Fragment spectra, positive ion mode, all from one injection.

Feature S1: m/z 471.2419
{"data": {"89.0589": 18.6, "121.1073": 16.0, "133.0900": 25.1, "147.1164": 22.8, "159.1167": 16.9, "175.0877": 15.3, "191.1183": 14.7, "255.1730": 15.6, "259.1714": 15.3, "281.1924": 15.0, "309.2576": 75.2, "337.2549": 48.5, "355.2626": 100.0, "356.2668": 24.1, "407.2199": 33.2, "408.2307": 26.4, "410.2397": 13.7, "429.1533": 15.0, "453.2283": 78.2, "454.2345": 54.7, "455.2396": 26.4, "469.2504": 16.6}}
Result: Best ion formula, uncertain: C24H39O7S+. Elutes at 4.1 min.

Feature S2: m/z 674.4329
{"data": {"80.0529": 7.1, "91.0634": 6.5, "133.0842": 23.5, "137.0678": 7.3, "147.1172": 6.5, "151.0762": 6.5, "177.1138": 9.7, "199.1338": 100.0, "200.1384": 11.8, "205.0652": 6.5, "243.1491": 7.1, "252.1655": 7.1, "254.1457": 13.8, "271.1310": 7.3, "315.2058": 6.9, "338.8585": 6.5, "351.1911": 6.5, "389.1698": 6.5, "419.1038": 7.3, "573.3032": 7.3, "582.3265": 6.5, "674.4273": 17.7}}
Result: Best ion formula, uncertain: C31H64NO14+. A better scan would help confirm this. Elutes at 4.2 min.

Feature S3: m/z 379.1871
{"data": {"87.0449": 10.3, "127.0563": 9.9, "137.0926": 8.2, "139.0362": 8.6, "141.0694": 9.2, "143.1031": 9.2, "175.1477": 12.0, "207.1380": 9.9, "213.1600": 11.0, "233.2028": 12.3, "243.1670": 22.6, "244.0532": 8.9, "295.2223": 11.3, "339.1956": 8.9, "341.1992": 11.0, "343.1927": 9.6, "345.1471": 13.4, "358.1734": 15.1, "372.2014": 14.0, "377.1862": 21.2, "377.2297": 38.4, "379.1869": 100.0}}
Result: Ion formula C22H28NaO4+; adduct and structure open. This ion alone may not settle the call. Elutes at 4.1 min.

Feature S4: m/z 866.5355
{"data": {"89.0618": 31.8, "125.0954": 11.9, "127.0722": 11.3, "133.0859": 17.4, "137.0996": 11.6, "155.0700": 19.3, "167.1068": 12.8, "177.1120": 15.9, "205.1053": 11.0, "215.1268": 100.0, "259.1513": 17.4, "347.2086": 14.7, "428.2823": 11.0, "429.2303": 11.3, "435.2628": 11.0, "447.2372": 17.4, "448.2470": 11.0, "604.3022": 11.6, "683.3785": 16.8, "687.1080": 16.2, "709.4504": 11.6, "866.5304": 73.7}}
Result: Fragments with one fitting formula: 167.1068 C10H15O2+, 155.0700 C8H11O3+, 133.0859 C6H13O3+. Often a marker: 133.0859 (polyethylene glycol unit); isomers are possible. No formula scored well. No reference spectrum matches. Elutes at 4.1 min.

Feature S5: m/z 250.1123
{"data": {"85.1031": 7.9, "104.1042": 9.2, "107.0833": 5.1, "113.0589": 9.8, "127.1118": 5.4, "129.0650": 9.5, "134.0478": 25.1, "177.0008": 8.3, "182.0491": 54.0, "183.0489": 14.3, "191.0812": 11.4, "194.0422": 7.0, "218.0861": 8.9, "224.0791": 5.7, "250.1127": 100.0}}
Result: Best ion formula, uncertain: C11H16N5S+. Possibly formed in the source. Elutes at 4.0 min.

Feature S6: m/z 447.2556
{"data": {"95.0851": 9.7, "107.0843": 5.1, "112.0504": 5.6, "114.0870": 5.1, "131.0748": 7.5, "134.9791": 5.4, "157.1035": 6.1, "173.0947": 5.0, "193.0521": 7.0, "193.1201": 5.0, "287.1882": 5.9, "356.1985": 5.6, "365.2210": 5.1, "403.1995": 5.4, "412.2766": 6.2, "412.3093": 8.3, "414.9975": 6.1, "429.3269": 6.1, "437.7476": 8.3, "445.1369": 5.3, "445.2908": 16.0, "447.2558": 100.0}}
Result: Ion formula C20H40NaO9+; adduct and structure open. This ion alone may not settle the call. Elutes at 4.2 min.

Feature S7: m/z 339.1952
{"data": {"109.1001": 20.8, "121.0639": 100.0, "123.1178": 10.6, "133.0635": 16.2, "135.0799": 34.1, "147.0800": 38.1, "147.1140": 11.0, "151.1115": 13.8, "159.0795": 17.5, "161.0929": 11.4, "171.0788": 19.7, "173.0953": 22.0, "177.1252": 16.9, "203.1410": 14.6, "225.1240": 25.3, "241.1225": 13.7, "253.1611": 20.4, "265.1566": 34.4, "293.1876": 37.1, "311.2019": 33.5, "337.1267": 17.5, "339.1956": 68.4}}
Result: Ion formula C22H27O3+; adduct and structure open. A better scan would help confirm this. Elutes at 4.1 min.

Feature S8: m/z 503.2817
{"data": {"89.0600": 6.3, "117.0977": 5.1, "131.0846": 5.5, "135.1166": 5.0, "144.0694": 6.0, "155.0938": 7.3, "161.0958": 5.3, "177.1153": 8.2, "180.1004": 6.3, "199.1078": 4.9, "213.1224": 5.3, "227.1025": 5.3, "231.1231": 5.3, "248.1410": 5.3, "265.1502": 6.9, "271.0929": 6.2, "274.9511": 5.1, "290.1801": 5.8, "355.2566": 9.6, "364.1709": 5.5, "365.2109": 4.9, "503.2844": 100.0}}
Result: Best ion formula, uncertain: C23H44NaO10+. This ion alone may not settle the call. Elutes at 4.0 min.

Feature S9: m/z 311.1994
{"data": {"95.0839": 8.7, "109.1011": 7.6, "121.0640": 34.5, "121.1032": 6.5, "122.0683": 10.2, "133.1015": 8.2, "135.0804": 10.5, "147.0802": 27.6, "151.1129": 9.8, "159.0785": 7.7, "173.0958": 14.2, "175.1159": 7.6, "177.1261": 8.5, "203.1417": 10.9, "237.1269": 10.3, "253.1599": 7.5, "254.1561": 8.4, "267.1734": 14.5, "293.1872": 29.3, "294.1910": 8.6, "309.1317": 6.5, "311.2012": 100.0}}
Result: Best ion formula, uncertain: C21H27O2+. Possibly formed in the source. Elutes at 4.1 min.

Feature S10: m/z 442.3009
{"data": {"109.1024": 5.4, "122.0659": 5.4, "141.0950": 5.6, "143.1063": [100.0, "C8H15O2+ (piece *CCOC(=O)CCCCC)"], "144.1122": 12.5, "191.0780": 4.9, "202.1210": 5.9, "213.9901": 5.1, "222.1428": 5.9, "241.1711": 5.4, "260.0699": 5.2, "262.1567": 4.9, "319.2186": 4.9, "364.1629": 5.7, "382.1632": 6.5, "422.1694": 6.6, "423.2693": 8.3, "425.2729": [26.7, "C20H41O9+ (loss of NH3)"], "426.2833": 7.4, "435.1120": 4.9, "437.1528": 6.2, "442.3049": [18.5, "C20H44NO9+ (precursor)"]}}
Result: [M+NH4]+ of C20H40O9, probably CCCCCC(=O)OCCOCCOCCOCCOCCOCCOCCO. A better scan would help confirm this. Elutes at 4.2 min.
Structure candidates for C20H40O9 [M+NH4]+, most likely first: CCCCCC(=O)OCCOCCOCCOCCOCCOCCOCCO 0.70 | other 0.30

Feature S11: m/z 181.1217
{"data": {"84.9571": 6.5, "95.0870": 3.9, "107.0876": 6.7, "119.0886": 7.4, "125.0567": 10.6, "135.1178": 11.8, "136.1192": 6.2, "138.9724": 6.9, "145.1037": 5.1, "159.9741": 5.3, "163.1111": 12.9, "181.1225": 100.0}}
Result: Tentatively Dihydroactinidiolide, CC1(C)CCCC2(C)OC(=O)C=C12 (C11H16O2, [M+H]+). Elutes at 4.2 min.

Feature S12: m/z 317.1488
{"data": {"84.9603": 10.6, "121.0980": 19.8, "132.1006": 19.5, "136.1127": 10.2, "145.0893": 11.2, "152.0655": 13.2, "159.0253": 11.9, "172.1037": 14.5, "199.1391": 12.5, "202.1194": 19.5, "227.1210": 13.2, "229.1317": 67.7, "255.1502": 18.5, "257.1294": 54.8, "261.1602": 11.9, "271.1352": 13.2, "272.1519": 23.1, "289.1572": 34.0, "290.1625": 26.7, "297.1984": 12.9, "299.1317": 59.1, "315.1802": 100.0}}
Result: Best ion formula, uncertain: C17H21N2O4+. Elutes at 4.0 min.

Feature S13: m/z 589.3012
{"data": {"133.0851": 6.5, "177.1135": 5.2, "199.1308": 16.9, "200.1352": 5.3, "299.1324": 4.7, "332.1767": [5.3, "C23H24O2+•"], "333.1836": [17.3, "C23H25O2+"], "334.1893": 5.7, "346.1905": [21.9, "C22H24N3O+"], "347.1947": 7.3, "348.2067": [10.7, "C22H26N3O+"], "406.2119": [14.1, "C24H28N3O3+"], "407.2132": 4.5, "411.2128": 4.3, "421.2358": [11.3, "C27H33O4+"], "464.2184": 42.6, "465.2240": [46.9, "C26H31N3O5+•"], "466.2325": [13.0, "C26H32N3O5+"], "509.1860": 4.3, "586.3822": 9.5, "587.3802": 5.9, "589.3043": [100.0, "C33H41N4O6+ (precursor)"]}}
Result: Best ion formula, uncertain: C33H41N4O6+. Likely class: Tetrapyrroles and derivatives. Elutes at 4.2 min.
Structure candidates for C33H40N4O6 [M+H]+, most likely first: C=CC1=C(C)C(CC2=NC(=Cc3[nH]c(CC4NC(=O)C(C)=C4CC)c(C)c3CCC(=O)O)C(CCC(=O)O)=C2C)NC1=O 0.31 | COc1ccc(NC(=O)N(C)CC2Oc3ccc(NC(=O)Cc4ccccc4)cc3CC(=O)N(C(C)CO)CC2C)cc1 0.03 | other 0.66

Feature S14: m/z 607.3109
{"data": {"86.0976": 7.7, "89.0611": 7.5, "148.0760": [14.5, "C9H10NO+"], "150.0566": 8.9, "166.0849": [100.0, "C7H10N4O+•"], "167.0899": 9.7, "177.1149": 6.7, "273.1625": [12.3, "C21H21+"], "274.1625": 7.0, "291.1681": 51.6, "292.1722": 14.8, "303.1690": [8.5, "C17H23N2O3+"], "357.1419": 14.6, "357.1950": [6.4, "C24H25N2O+"], "359.1637": [7.3, "C24H23O3+"], "431.1818": [6.7, "C22H27N2O7+"], "452.2369": [7.5, "C22H34N3O7+"], "480.2070": 8.3, "482.2260": [9.5, "C26H32N3O6+"], "604.2874": 6.0, "605.3047": 12.5, "607.3118": 27.2}}
Result: Best ion formula, uncertain: C33H43N4O7+. A better scan would help confirm this. Elutes at 4.2 min.

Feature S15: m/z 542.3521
{"data": {"89.0601": [13.1, "C4H9O2+"], "110.1069": 5.0, "133.0855": [15.2, "C6H13O3+"], "140.0673": 5.3, "146.0938": 4.3, "151.0540": [5.3, "C12H7+"], "177.1133": 16.2, "190.1208": 4.3, "199.1322": [100.0, "C11H19O3+"], "205.1993": 8.6, "229.1481": 6.1, "243.1244": 6.7, "265.2113": 4.4, "310.1709": 5.7, "331.2034": 5.3, "336.1208": 5.8, "375.2335": 5.5, "498.5636": 4.7, "507.3148": [18.7, "C25H47O10+ (loss of H2O + NH3)"], "509.3379": 7.0, "540.2750": 4.5, "542.3544": [26.2, "C25H52NO11+ (precursor)"]}}
Result: Best ion formula, uncertain: C25H52NO11+. A better scan would help confirm this. Elutes at 4.1 min.

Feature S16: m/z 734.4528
{"data": {"89.0603": [13.4, "C4H9O2+"], "125.0945": 10.1, "133.0845": 19.8, "155.0660": 7.7, "215.1268": [89.5, "C11H19O4+"], "216.1305": 19.8, "241.1408": 11.1, "259.1524": 26.7, "283.1486": [8.7, "C22H19+"], "303.1758": 13.8, "327.1986": 8.3, "331.1022": [9.9, "C14H19O9+"], "347.2024": 8.1, "364.3073": 7.3, "433.2249": 7.1, "532.0517": 7.1, "589.1719": 7.5, "617.3733": [8.5, "C28H57O14+"], "645.2756": 8.3, "717.4359": 18.2, "718.4233": [9.5, "C32H64NO16+ (loss of CH4)"], "734.4562": [100.0, "C33H68NO16+ (precursor)"]}}
Result: Likely formula C33H64O16 ([M+NH4]+, ion C33H68NO16+). A better scan would help confirm this. Elutes at 4.0 min.
Structure candidates for C33H64O16 [M+NH4]+, most likely first: O=C(O)CCCCCCCC(=O)OCCOCCOCCOCCOCCOCCOCCOCCOCCOCCOCCOCCO (in silico) 0.16 | other 0.84

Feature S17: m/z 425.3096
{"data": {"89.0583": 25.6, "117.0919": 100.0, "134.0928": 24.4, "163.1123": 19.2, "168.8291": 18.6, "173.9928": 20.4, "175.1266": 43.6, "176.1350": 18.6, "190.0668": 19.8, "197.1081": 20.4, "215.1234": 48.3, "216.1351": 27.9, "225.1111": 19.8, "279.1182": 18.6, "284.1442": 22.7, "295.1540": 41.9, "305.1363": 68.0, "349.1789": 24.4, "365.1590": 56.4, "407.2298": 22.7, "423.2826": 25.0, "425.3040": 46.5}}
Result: Best ion formula, uncertain: C21H45O8+. A better scan would help confirm this. Elutes at 4.1 min.

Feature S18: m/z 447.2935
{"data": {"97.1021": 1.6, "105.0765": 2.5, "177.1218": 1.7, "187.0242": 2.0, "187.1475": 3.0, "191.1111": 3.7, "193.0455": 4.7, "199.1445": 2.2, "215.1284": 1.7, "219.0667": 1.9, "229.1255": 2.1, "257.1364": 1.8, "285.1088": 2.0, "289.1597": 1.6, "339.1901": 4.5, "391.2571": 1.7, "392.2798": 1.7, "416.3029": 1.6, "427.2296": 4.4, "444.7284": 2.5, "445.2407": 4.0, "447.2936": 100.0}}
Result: Best ion formula, uncertain: C21H44NaO8+. This ion alone may not settle the call. Elutes at 4.1 min.

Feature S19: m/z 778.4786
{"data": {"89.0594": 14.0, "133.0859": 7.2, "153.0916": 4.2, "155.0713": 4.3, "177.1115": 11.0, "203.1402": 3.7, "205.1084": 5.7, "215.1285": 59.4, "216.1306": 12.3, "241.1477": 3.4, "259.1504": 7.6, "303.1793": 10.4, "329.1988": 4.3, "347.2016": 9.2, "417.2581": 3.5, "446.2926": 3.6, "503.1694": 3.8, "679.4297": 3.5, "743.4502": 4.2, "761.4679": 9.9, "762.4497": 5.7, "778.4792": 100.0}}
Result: Ion formula C35H72NO17+; adduct and structure open. A better scan would help confirm this. Elutes at 4.0 min.

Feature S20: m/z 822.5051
{"data": {"133.0860": [12.0, "C6H13O3+"], "167.0710": [12.0, "C9H11O3+"], "173.0860": 13.9, "213.1455": 9.7, "215.1271": [71.5, "C11H19O4+"], "216.1337": 18.6, "245.1565": 8.6, "259.1535": [19.6, "C13H23O5+"], "303.1831": [17.5, "C18H25NO3+•"], "329.2563": 9.7, "347.2011": [11.3, "C24H27O2+"], "407.6628": 9.2, "460.1675": 11.5, "499.3596": 9.7, "515.3137": 9.7, "541.0815": 9.2, "612.1990": 10.2, "635.1323": 10.2, "705.4387": [9.7, "C36H65O13+"], "781.1218": 11.3, "815.4113": 9.4, "822.5021": [100.0, "C37H76NO18+ (precursor)"]}}
Result: Ion formula C37H76NO18+; adduct and structure open. A better scan would help confirm this. Elutes at 4.1 min.

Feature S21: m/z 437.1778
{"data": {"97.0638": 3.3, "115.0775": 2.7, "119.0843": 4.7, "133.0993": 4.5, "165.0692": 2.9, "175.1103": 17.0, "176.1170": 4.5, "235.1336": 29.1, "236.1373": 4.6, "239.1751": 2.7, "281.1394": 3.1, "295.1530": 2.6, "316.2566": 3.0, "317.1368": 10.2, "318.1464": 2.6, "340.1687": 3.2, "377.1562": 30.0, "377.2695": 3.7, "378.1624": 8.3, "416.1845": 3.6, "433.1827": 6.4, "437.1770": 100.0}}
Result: Ion formula C20H30NaO9+; adduct and structure open. Elutes at 4.2 min.

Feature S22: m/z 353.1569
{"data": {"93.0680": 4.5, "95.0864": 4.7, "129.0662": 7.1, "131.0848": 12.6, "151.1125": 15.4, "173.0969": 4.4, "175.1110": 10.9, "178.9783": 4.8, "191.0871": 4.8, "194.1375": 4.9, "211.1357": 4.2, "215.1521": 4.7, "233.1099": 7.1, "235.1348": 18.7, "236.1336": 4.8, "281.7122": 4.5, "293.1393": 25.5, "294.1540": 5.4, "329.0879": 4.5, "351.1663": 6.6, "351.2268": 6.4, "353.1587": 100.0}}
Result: Fragments with one fitting formula: 131.0848 C10H11+, 129.0662 C5H9N2O2+. No formula scored well. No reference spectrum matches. Elutes at 4.2 min.

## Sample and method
Source: Homo sapiens
Mass spectrometer: maXis impact HD
Sample: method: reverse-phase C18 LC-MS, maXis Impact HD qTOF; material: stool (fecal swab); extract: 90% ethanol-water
Title: American Gut Phase 1 - Metabolomics
MassIVE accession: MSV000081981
